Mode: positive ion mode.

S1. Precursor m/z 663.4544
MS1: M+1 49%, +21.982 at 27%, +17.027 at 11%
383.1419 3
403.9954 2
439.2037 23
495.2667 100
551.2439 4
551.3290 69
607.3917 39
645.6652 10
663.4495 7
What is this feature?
Likely Tris(2,4-di-tert-butylphenyl)phosphate, CC(C)(C)c1ccc(OP(=O)(Oc2ccc(C(C)(C)C)cc2C(C)(C)C)Oc2ccc(C(C)(C)C)cc2C(C)(C)C)c(C(C)(C)C)c1 (C42H63O4P, [M+H]+). Observed at 11.6 min. Collision energy 25.

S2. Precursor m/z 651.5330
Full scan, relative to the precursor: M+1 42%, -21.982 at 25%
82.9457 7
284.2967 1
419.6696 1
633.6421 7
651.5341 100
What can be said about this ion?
Likely inorganic or metal-containing ion. Estimated probability 0.80. Observed at 11.6 min. Collision energy 25.

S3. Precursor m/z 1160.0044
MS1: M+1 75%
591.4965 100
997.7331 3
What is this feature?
Best ion formula, uncertain: C70H136NaO10+. Some main peaks are unassigned, so the spectrum may be mixed. Observed at 11.6 min. Collision energy 25.

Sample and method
Source: Homo sapiens
Instrument: Thermo Q Exactive Orbitrap
Sample: a blank or control run
Strain: RCC4
Genotype: control shRNA (shNC)
Material: renal cancer cells
Method: positive ion mode
Medium: DMEM with 10% fetal bovine serum
Extract: methanol-chloroform lipid extraction
Project: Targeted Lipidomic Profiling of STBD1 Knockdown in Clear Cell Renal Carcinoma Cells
